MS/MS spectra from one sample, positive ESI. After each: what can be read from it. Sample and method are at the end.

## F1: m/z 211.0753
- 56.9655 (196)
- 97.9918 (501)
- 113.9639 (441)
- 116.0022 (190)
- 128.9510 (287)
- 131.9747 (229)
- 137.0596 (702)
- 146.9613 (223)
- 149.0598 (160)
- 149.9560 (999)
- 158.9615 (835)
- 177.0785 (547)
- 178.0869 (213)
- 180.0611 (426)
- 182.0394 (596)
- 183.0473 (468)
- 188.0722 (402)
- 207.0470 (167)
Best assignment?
No confident match or formula. RT = 3.8 min

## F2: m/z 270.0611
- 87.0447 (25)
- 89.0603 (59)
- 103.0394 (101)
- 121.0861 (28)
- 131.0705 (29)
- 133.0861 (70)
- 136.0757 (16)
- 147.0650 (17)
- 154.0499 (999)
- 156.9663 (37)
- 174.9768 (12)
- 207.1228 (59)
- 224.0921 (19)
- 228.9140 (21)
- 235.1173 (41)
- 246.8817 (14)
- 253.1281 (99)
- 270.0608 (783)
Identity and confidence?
Tentative formulas, best first: C11H12NO7+, score 0.93. If right, neutral C11H11NO7, [M+H]+. Assuming C11H12NO7+: peaks explained: 154.0499 C7H8NO3+, 103.0394 C4H7O3+. RT = 3.8 min

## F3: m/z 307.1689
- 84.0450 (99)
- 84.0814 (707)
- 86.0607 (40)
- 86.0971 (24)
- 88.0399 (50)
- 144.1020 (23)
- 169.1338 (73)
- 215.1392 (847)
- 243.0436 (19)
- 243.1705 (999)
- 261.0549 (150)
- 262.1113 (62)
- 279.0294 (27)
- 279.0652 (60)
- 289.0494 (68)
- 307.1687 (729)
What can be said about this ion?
Tentative formulas, best first: C13H27N2O4S+, score 0.84. If right, neutral C13H26N2O4S, [M+H]+. Assuming C13H27N2O4S+: fragments: 262.1113 C11H20NO4S+, 243.1705 C12H23N2O3+, 215.1392 C10H19N2O3+, 169.1338 C9H17N2O+, 88.0399 C3H6NO2+, 86.0607 C4H8NO+, 84.0814 C5H10N+, 84.0450 C4H6NO+. RT = 3.9 min

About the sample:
Organism or sample type: Piper nigrum
Acquired on: Q Exactive
Sample metadata: material: leaf
Study: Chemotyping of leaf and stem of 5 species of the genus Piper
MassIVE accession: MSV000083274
